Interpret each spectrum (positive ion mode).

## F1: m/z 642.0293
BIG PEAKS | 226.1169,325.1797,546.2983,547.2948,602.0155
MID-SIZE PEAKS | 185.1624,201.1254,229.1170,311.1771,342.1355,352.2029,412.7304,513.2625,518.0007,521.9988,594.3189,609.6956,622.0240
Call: Precursor loses HF to 622.0240. Observed at 4.5 min.

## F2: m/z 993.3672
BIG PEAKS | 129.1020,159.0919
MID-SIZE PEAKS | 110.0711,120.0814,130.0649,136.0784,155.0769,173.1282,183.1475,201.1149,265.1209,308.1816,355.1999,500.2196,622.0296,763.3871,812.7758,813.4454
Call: By mass alone: 130.0649 C9H8N+, 120.0814 C8H10N+. Commonly read as 130.0649 (indole methylene), 120.0814 (phenylalanine immonium), though other structures fit. Observed at 6.8 min.

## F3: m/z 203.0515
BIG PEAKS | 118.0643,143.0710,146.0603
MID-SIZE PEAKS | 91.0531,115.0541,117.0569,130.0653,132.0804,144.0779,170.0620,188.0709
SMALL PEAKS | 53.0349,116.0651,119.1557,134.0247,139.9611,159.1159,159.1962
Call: By mass alone: 130.0653 C9H8N+, 115.0541 C9H7+. Commonly read as 130.0653 (indole methylene), though other structures fit. Observed at 0.9 min.

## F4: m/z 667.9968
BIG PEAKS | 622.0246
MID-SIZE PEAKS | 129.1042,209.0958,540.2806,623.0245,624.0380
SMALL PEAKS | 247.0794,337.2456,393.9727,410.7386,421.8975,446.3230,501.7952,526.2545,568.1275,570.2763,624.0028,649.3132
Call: Precursor loses CO2 to 624.0028. Observed at 4.0 min.

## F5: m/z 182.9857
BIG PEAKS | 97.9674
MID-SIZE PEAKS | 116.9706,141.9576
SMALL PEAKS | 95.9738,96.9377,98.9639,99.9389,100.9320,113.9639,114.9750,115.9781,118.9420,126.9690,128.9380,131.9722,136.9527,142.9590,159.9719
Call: Likely inorganic or metal-containing ion. Observed at 16.8 min.

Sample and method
Source: Homo sapiens
Acquired on: maXis
Method: aqueous extract, maXis
Material: gastrointestinal mucosal biopsy or stool
Dataset: Human dataset
